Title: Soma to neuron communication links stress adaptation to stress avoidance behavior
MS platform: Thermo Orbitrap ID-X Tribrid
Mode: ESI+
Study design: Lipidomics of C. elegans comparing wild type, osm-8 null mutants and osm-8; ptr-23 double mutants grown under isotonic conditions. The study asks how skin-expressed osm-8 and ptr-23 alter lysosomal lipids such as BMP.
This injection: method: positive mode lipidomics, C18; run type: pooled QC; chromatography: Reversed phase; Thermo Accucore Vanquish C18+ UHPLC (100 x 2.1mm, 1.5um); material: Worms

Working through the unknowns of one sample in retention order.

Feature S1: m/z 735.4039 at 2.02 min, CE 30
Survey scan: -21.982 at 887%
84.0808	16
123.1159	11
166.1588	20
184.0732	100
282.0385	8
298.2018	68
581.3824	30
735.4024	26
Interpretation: Small ions: 166.1588 C11H20N+, 84.0808 C5H10N+. Formula: undetermined. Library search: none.

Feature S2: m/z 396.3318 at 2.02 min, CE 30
50.9133	31
57.0696	29 = C4H9+
85.1011	28 = C6H13+
85.9553	32
89.0597	72 = C4H9O2+
105.0333	40 = C7H5O+
133.0857	100 = C6H13O3+
283.9735	55
284.0090	30
379.3047	38 = C20H43O6+ (loss of NH3)
Interpretation: [M+NH4]+ of C20H42O6; a weak lead is 2-[2-[2-[2-(2-decoxyethoxy)ethoxy]ethoxy]ethoxy]ethanol, CCCCCCCCCCOCCOCCOCCOCCOCCO or something close to it. Class: Organooxygen compounds. (p = 0.51) The spectrum may be mixed.
Ranked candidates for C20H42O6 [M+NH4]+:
2-[2-[2-[2-(2-decoxyethoxy)ethoxy]ethoxy]ethoxy]ethanol, CCCCCCCCCCOCCOCCOCCOCCOCCO: 35%
none of these: 65%

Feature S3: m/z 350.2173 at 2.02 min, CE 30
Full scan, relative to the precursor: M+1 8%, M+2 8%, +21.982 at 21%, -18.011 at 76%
99.0439	62 = C5H7O2+
169.0873	48 = C12H11N+•
308.1382	100
Interpretation: The ion is C16H32NO7+. This scan alone may not settle the call. (p = 0.93)

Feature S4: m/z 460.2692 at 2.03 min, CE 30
88.1121	14 = C5H14N+
99.0440	14 = C5H7O2+
119.0851	100 = C9H11+
135.0805	24 = C9H11O+
136.0845	11
Interpretation: Ion formula probably C26H38NO6+. (p = 0.59) The spectrum may be mixed.

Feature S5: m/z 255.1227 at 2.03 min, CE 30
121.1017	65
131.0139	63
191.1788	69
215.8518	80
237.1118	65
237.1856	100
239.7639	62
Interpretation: Ion formula probably C13H19O5+. This scan alone may not settle the call. Some main peaks are unassigned, so the spectrum may be mixed. The spectrum may be mixed.

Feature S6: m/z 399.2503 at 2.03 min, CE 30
83.0855	51 = C6H11+
85.0284	100 = C4H5O2+
101.0959	54 = C6H13O+
138.9130	37
140.0807	34
199.0731	89 = C6H16O5P+
Interpretation: Tentatively Tri(butoxyethyl)phosphate, CCCCOCCOP(=O)(OCCOCCCC)OCCOCCCC (C18H39O7P, [M+H]+). (p = 0.64) The spectrum may be mixed.
Ranked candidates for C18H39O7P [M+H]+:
Tri(butoxyethyl)phosphate, CCCCOCCOP(=O)(OCCOCCCC)OCCOCCCC: 64%
none of these: 36%

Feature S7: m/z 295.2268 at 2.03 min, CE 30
95.0855	82 = C7H11+
109.1009	61 = C8H13+ (loss of C10H18O3)
123.0807	100 = C8H11O+ (loss of C10H20O2)
147.0769	52
149.1319	63 = C11H17+ (loss of C7H14O3)
195.8523	55
207.0989	45
242.0299	49
Interpretation: Ion formula probably C18H31O3+. (p = 0.65) The spectrum may be mixed.
Ranked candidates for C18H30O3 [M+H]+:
colneleic acid, CCCCCC=CC=COC=CCCCCCCC(=O)O: 10%
CC1CC(CC(C)C2CCC3C(O)CCCC23C)OC1=O: 3%
none of these: 87%

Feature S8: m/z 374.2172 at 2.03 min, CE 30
88.1122	26 = C5H14N+
99.0439	25 = C5H7O2+
123.1170	32 = C9H15+
171.1256	24
202.1066	32 = C9H16NO4+ (loss of C9H16O3)
255.2316	100 = C16H31O2+ (loss of C2HNO5)
Interpretation: Ion formula probably C18H32NO7+. This ion alone may not settle the call. (p = 0.70) The spectrum may be mixed.

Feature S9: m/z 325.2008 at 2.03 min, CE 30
51.0258	59
97.0651	90 = C6H9O+
111.0438	72 = C6H7O2+
116.8553	57
121.1010	100 = C9H13+
149.0234	92 = C8H5O3+ (loss of C10H24O2)
233.7673	71
316.1095	62
Interpretation: Ion formula probably C18H29O5+. This scan alone may not settle the call. (p = 0.80) The spectrum may be mixed.
Ranked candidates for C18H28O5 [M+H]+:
Hymeglusin, CC(=CC(=O)O)C=C(C)CC(C)CCCCC1OC(=O)C1CO: 13%
none of these: 87%

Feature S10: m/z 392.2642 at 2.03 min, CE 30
88.1117	55 = C5H14N+
91.9535	43
97.0649	100 = C6H9O+
99.0438	55 = C5H7O2+
113.0596	34 = C6H9O2+
149.0233	75 = C8H5O3+
172.8479	32
Interpretation: Ion formula probably C19H38NO7+. This scan alone may not settle the call. (p = 0.83) The spectrum may be mixed.

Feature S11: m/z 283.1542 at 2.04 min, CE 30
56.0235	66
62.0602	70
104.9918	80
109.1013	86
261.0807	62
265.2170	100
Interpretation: The ion is C15H23O5+. This scan alone may not settle the call. Some main peaks are unassigned, so the spectrum may be mixed. The spectrum may be mixed.

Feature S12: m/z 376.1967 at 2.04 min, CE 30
80.0475	54
88.1118	66 = C5H14N+
92.8811	53
95.0853	66 = C7H11+
97.0645	100 = C6H9O+
99.0437	86 = C5H7O2+
102.0912	99 = C5H12NO+
113.0598	54 = C6H9O2+
157.0857	54 = C8H13O3+
297.0631	65
Interpretation: Ion formula probably C17H30NO8+. This scan alone may not settle the call. (p = 0.81) The spectrum may be mixed.

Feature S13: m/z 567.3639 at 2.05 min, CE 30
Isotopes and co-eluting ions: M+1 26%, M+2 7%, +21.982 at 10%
63.0404	5
123.1165	6 = C9H15+
166.1600	3
184.0741	5
202.1073	36 = C9H16NO4+
284.1849	4 = C15H26NO4+
324.2174	4
485.2859	52 = C24H41N2O8+ (loss of C6H10)
511.2943	3
567.3643	100 = precursor
Interpretation: Ion C30H51N2O8+, likely [M+H]+ of C30H50N2O8; structure open. (p = 0.73)

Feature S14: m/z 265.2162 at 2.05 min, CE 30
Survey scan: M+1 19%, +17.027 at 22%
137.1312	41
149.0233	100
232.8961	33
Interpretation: Ion formula probably C17H29O2+. This scan alone may not settle the call. Some main peaks are unassigned, so the spectrum may be mixed.

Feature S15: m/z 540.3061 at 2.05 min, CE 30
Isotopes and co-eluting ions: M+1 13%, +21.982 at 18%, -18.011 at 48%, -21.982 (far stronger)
71.0457	12
75.9404	14
86.0966	22 = C5H12N+
88.1119	14 = C5H14N+
104.1068	95 = C5H14NO+
110.9478	13
146.9818	18 = C2H5NaO4P+
266.8127	12
481.2315	100 = C23H39NaO7P+ (loss of C3H9N)
540.3074	36 = precursor
Interpretation: Ion C26H48NNaO7P+, likely [M+Na]+ of C26H48NO7P; structure open. Class: Glycerophospholipids. (p = 0.95)

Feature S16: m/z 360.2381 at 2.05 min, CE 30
88.1120	100 = C5H14N+
99.0437	63 = C5H7O2+
102.0262	56
310.1383	60
Interpretation: Ion formula probably C18H34NO6+. This scan alone may not settle the call. (p = 0.88) The spectrum may be mixed.

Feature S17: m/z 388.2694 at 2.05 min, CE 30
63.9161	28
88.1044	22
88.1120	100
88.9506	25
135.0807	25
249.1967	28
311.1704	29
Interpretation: Ion formula probably C20H38NO6+. This scan alone may not settle the call. Some main peaks are unassigned, so the spectrum may be mixed. The spectrum may be mixed.

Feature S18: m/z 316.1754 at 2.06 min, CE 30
102.0913	100 = C5H12NO+
111.0437	64 = C6H7O2+
113.0591	59 = C6H9O2+
216.1232	63 = C10H18NO4+ (loss of C5H8O2)
221.1191	38
285.0422	39
Interpretation: Ion formula probably C15H26NO6+. This scan alone may not settle the call. (p = 0.75) The spectrum may be mixed.

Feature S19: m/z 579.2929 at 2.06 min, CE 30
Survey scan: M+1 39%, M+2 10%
104.0195	5
184.0740	18
208.8351	5
301.1410	100 = C16H22NaO4+
304.6904	5
443.3177	5
500.5395	6
Interpretation: Ion formula probably C32H44NaO8+. (p = 0.56)

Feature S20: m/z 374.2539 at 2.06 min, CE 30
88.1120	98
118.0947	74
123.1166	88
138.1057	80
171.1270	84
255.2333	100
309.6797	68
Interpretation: The ion is C19H36NO6+. This scan alone may not settle the call. The spectrum may be mixed.

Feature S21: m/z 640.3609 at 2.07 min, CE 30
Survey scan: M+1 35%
86.0964	4 = C5H12N+
184.0732	100 = C5H15NO4P+
Interpretation: Ion formula probably C33H55NO9P+.

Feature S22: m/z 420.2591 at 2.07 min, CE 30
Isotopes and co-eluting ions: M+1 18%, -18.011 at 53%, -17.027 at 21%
97.0646	94 = C6H9O+
99.0435	100 = C5H7O2+
102.1279	79
104.0820	58
304.0309	69
333.9034	64
Interpretation: The ion is C20H38NO8+. This scan alone may not settle the call. (p = 0.90)

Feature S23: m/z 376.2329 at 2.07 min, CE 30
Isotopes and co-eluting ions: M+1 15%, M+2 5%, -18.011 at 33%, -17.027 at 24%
97.0646	51 = C6H9O+
99.0439	54 = C5H7O2+
113.0596	56 = C6H9O2+
115.0756	53 = C6H11O2+
144.1648	42
170.8377	40
177.0777	41 = C10H11NO2+•
192.1766	44
279.0546	100
Interpretation: Ion formula probably C18H34NO7+. This scan alone may not settle the call. (p = 0.70)

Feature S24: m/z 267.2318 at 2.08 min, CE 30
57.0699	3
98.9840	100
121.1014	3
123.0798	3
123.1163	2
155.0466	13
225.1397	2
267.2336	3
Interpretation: Ion formula probably C17H31O2+. This scan alone may not settle the call. Some main peaks are unassigned, so the spectrum may be mixed. The spectrum may be mixed.

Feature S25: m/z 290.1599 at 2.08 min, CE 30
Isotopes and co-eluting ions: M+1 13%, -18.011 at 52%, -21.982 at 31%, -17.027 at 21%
127.0752	30 = C7H11O2+ (loss of C6H13NO4)
139.1114	19 = C9H15O+ (loss of C4H9NO5)
147.0280	20 = C5H7O5+ (loss of C8H17NO)
169.0863	100 = C9H13O3+ (loss of C4H11NO3)
227.1293	35
Interpretation: Ion formula probably C13H24NO6+. (p = 0.85).
Ranked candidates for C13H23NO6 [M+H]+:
diethyl 2-[(2S)-4-methyl-1-nitropentan-2-yl]propanedioate, CCOC(=O)C(C(=O)OCC)C(CC(C)C)C[N+](=O)[O-]: 26%
none of these: 74%

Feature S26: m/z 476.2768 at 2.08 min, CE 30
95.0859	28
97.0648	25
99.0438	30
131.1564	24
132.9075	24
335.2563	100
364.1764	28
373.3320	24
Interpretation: Ion formula probably C23H43NO7P+. The spectrum may be mixed.

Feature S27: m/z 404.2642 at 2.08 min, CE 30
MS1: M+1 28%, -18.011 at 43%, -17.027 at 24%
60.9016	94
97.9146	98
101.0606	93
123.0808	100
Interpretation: Ion formula probably C20H38NO7+. This scan alone may not settle the call.

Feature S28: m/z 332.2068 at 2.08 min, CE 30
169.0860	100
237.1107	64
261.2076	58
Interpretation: Ion formula probably C16H30NO6+. This scan alone may not settle the call. The spectrum may be mixed.

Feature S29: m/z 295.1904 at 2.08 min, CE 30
95.0862	57 = C7H11+
109.1004	60 = C8H13+ (loss of C9H14O4)
123.0805	68 = C8H11O+ (loss of C9H16O3)
151.1117	73 = C10H15O+ (loss of C7H12O3)
277.2140	100
Interpretation: The ion is C17H27O4+. (p = 0.90) The spectrum may be mixed.
Ranked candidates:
Phytuberin, CC(=O)OC(C)(C)C1CCC2(C)COC3(C)C=COC23C1 as [M+H]+: 9%
Methynolide, CCC1OC(=O)C(C)C(O)C(C)CC(C)C(=O)C=CC1(C)O as [M+H-H2O]+: 3%
none of these: 88%

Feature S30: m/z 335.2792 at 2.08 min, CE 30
85.1014	31 = C6H13+
89.0595	55
115.0755	36 = C6H11O2+
120.0573	100
121.0610	36
122.0543	86
123.0803	53 = C8H11O+
123.1165	35 = C9H15+
133.0862	48
237.2880	28
Interpretation: Ion C18H39O5+, likely [M+H]+ of C18H38O5; structure open. (p = 0.79) The spectrum may be mixed.
Ranked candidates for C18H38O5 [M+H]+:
2-[2-[2-(2-decoxyethoxy)ethoxy]ethoxy]ethanol, CCCCCCCCCCOCCOCCOCCOCCO: 28%
none of these: 72%

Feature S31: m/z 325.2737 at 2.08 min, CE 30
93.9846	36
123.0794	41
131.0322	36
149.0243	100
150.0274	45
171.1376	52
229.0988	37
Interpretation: Ion formula probably C20H37O3+. This scan alone may not settle the call. The spectrum may be mixed.

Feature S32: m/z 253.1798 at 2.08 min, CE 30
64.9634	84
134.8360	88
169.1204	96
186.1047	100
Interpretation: Ion formula probably C15H25O3+. This scan alone may not settle the call. Some main peaks are unassigned, so the spectrum may be mixed. The spectrum may be mixed.

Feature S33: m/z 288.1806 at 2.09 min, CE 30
60.0443	57 = C2H6NO+
83.9029	8
88.0756	24 = C4H10NO+
106.0859	50 = C4H12NO2+ (loss of C10H14O3)
109.1015	10 = C8H13+ (loss of C6H13NO5)
227.2003	12
252.2687	15
270.2789	100
Interpretation: Ion formula probably C14H26NO5+. This scan alone may not settle the call. (p = 0.87) The spectrum may be mixed.

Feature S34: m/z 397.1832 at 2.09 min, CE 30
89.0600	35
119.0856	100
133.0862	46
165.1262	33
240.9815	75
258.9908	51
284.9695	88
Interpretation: Ion formula probably C18H30NaO8+. This ion alone may not settle the call. Some main peaks are unassigned, so the spectrum may be mixed. The spectrum may be mixed.
